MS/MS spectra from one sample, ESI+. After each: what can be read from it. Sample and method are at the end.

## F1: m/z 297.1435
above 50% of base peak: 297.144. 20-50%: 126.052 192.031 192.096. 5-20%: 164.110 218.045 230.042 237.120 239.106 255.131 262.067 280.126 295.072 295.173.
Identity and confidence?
Tentative composition C14H21N2O5+. This scan alone may not settle the call. Elutes at 114 s.

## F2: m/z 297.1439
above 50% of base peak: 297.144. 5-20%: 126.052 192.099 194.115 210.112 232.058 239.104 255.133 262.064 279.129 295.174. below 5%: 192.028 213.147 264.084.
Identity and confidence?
Tentative composition C14H21N2O5+. This scan alone may not settle the call. Elutes at 116 s.

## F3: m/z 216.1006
above 50% of base peak: 121.063 [C8H9O+] 216.101 [C13H14NO2+ precursor]. 5-20%: 90.053 [C3H8NO2+] 101.061 107.051 120.935 139.117 144.093 160.113 [C11H14N+] 175.026 177.092 [C11H13O2+] 199.768 208.110 212.086.
Identity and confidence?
Tentative composition C13H14NO2+. Elutes at 117 s.

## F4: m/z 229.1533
above 50% of base peak: 116.071 [C5H10NO2+] 229.152 [C11H21N2O3+ precursor]. 20-50%: 86.097 [C5H12N+]. 5-20%: 117.074. below 5%: 84.081 [C5H10N+] 123.087 165.107 169.082 193.065 193.087 194.049 200.028 205.010 216.057.
Annotation?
Ion C11H21N2O3+, likely [M+H]+ of C11H20N2O3; structure open. Class: Carboxylic acids and derivatives. This scan alone may not settle the call. Elutes at 117 s.

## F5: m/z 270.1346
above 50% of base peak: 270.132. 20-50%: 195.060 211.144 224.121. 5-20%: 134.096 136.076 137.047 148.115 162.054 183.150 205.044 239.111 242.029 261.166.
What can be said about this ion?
Tentative composition C13H20NO5+. This scan alone may not settle the call. Elutes at 118 s.

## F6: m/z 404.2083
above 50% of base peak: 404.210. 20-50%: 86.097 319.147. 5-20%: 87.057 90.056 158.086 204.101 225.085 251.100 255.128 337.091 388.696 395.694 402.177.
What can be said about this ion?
Small ions: 90.056 C3H8NO2+, 86.097 C5H12N+. Elutes at 119 s.

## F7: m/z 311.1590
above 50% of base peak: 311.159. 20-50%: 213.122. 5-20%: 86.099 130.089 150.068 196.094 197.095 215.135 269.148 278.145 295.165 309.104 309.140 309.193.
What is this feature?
Tentative composition C15H23N2O5+. This scan alone may not settle the call. Elutes at 119 s.

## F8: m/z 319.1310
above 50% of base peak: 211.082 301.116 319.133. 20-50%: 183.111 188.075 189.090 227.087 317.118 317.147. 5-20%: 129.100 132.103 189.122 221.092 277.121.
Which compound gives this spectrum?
Mass differences fit C2H2O to 277.121. Elutes at 119 s.

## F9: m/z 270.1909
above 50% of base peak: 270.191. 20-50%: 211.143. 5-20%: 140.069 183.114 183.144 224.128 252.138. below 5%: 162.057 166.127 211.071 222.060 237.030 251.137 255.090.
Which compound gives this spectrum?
Tentative composition C12H24N5O2+. This scan alone may not settle the call. Elutes at 121 s.

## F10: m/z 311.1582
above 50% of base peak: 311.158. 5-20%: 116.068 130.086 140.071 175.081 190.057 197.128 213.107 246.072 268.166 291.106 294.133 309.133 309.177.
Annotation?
Tentative composition C15H23N2O5+. This scan alone may not settle the call. Elutes at 122 s.

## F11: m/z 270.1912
above 50% of base peak: 211.144 [C11H19N2O2+] 270.189 [C12H24N5O2+ precursor]. 20-50%: 183.145 224.123. 5-20%: 97.036 114.065 [C4H8N3O+] 125.044 [C4H5N4O+] 140.067 154.047 166.121 184.151 207.110 223.147 253.165 [C12H21N4O2+].
What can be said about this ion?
Tentative composition C12H24N5O2+. This scan alone may not settle the call. Elutes at 123 s.
Candidates for C12H23N5O2 [M+H]+, with the chance of each: cyclo(L-Leu-Arg), CC(C)CC1NC(=O)C(CCCNC(=N)N)NC1=O 0.25; CCC(C)C1NC(=O)C(CCCNC(=N)N)NC1=O (in silico) 0.03; something else 0.72

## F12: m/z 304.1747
above 50% of base peak: 245.128 [C14H17N2O2+] 304.178 [C15H22N5O2+ precursor]. 5-20%: 100.075 [C5H10NO+] 174.096 185.164 216.077 [C11H10N3O2+] 217.129 218.133 246.132 267.090 269.109 287.157 302.147 302.200.
What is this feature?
[M+H]+ of C15H21N5O2; a weak lead is N=C(N)NCCCC1NC(=O)C(Cc2ccccc2)NC1=O or something close to it. This scan alone may not settle the call. Elutes at 123 s.
Candidates for C15H21N5O2 [M+H]+, with the chance of each: N=C(N)NCCCC1NC(=O)C(Cc2ccccc2)NC1=O 0.63; something else 0.37

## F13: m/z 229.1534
above 50% of base peak: 116.071 [C5H10NO2+] 229.153 [C11H21N2O3+ precursor]. 20-50%: 86.097 [C5H12N+]. below 5%: 114.091 147.108 154.091 158.108 162.073 166.052 185.104 186.946 210.071 212.095 225.954.
Identity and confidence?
Ion C11H21N2O3+, likely [M+H]+ of C11H20N2O3; structure open. Class: Carboxylic acids and derivatives. This scan alone may not settle the call. Elutes at 124 s.

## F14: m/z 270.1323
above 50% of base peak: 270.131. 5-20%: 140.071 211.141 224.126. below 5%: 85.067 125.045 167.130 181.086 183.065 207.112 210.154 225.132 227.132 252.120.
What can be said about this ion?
Mass differences fit H2O to 252.120, CH2O2 to 224.126. Elutes at 124 s.

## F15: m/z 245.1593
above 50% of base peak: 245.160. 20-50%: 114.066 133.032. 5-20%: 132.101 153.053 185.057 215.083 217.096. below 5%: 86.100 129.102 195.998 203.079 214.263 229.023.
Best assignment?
Tentative composition C10H21N4O3+. This scan alone may not settle the call. Elutes at 124 s.

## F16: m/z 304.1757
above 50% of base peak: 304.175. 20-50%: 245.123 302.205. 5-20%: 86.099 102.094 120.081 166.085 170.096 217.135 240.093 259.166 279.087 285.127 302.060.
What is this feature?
The ion is C15H22N5O2+. This scan alone may not settle the call. Elutes at 125 s.

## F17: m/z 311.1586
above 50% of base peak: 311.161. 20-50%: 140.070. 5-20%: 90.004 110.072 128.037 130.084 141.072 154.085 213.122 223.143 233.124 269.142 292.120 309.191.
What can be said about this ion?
Tentative composition C15H23N2O5+. This scan alone may not settle the call. Elutes at 125 s.

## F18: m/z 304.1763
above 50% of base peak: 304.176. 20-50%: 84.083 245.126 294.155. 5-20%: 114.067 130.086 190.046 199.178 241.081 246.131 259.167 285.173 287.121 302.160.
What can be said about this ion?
The ion is C15H22N5O2+. This scan alone may not settle the call. Elutes at 126 s.

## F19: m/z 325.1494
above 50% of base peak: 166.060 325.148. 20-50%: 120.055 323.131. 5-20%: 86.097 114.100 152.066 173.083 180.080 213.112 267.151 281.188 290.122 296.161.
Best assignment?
Small ions: 86.097 C5H12N+. Elutes at 126 s.

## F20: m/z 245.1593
above 50% of base peak: 114.066 [C4H8N3O+] 245.158 [C10H21N4O3+ precursor]. 5-20%: 115.068 133.030 197.090 217.094 230.104. below 5%: 84.081 [C5H10N+] 116.072 128.068 173.099 215.081 226.106 229.070.
What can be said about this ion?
Tentative composition C10H21N4O3+. This scan alone may not settle the call. Elutes at 126 s.

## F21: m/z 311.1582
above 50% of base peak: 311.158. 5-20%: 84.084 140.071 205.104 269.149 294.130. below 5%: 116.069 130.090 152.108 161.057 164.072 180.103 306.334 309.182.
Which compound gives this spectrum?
Tentative composition C15H23N2O5+. This scan alone may not settle the call. Elutes at 127 s.

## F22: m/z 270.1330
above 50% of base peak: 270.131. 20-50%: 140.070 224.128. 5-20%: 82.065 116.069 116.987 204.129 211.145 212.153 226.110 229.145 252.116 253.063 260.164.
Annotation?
Tentative composition C13H20NO5+. Elutes at 127 s.

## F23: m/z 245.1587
above 50% of base peak: 114.066 [C4H8N3O+] 245.160 [C10H21N4O3+ precursor]. 5-20%: 115.070 129.101 [C6H13N2O+] 132.107 133.036 147.113 [C6H15N2O2+] 151.065 203.136 [C9H19N2O3+] 217.088 227.079 228.067 228.131 229.129 [C9H17N4O3+].
Which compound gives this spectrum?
Ion C10H21N4O3+, likely [M+H]+ of C10H20N4O3; structure open. This scan alone may not settle the call. Elutes at 127 s.

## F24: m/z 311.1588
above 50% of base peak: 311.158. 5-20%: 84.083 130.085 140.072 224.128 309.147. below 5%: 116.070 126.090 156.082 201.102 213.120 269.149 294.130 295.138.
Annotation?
Tentative composition C15H23N2O5+. This scan alone may not settle the call. Elutes at 128 s.

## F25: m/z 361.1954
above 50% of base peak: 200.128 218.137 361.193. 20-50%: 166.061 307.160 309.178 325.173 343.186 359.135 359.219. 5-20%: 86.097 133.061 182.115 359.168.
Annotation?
Tentative formulas, best first: C16H29N2O7+ (score 0.60, explains 71%). The first would be C16H28N2O7 as [M+H]+. Assuming C16H29N2O7+: assigned ions: 343.186 C16H27N2O6+, 325.173 C16H25N2O5+, 218.137 C10H20NO4+, 200.128 C10H18NO3+, 182.115 C10H16NO2+, 133.061 C4H9N2O3+, 86.097 C5H12N+. Mass differences fit H2O to 343.186, 2 H2O to 325.173. Elutes at 133 s.

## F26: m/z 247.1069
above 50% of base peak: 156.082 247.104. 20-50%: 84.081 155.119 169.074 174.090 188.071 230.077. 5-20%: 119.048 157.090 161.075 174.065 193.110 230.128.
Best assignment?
The ion is C13H15N2O3+. Elutes at 133 s.

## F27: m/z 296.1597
above 50% of base peak: 84.081 [C5H10N+] 86.097 [C5H12N+] 136.075 [C8H10NO+] 144.079 [C10H10N+] 191.118 [C11H15N2O+] 294.144 296.162 [C14H22N3O4+ precursor]. 20-50%: 164.065 [C4H10N3O4+] 166.053 166.087 185.105 [C12H13N2+] 269.092 278.056 278.167.
Best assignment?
Ion C14H22N3O4+, likely [M+H]+ of C14H21N3O4; structure open. This scan alone may not settle the call. Elutes at 135 s.

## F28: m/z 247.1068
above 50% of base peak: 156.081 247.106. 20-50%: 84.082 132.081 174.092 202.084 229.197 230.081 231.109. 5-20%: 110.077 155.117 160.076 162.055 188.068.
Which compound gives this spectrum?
The ion is C13H15N2O3+. Elutes at 135 s.

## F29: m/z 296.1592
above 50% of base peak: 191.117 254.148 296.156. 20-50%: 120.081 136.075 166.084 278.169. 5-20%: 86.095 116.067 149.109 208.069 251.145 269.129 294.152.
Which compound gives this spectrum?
Tentative formulas, best first: C14H22N3O4+ (score 0.34, explains 60%). Mass differences fit C2H2O to 254.148. Small ions: 120.081 C8H10N+, 86.095 C5H12N+. Elutes at 136 s.

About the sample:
Source: Mus musculus
MS platform: maXis
Study design: Fecal metabolomics of mice on high-fat or normal chow diet across NAFLD, NASH and HCC models, including knockouts of immune genes (Iga, Cd8a, Rag1) and antibiotic treatment. The design compares immune-deficient mice with wild-type controls and diets.
Time: 2 months
Method: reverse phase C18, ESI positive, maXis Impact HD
Treatment: normal chow diet
Extract: ethanol-water (9:1)
Material: feces
Antibiotics: none
Strain: C57Bl/6
Project: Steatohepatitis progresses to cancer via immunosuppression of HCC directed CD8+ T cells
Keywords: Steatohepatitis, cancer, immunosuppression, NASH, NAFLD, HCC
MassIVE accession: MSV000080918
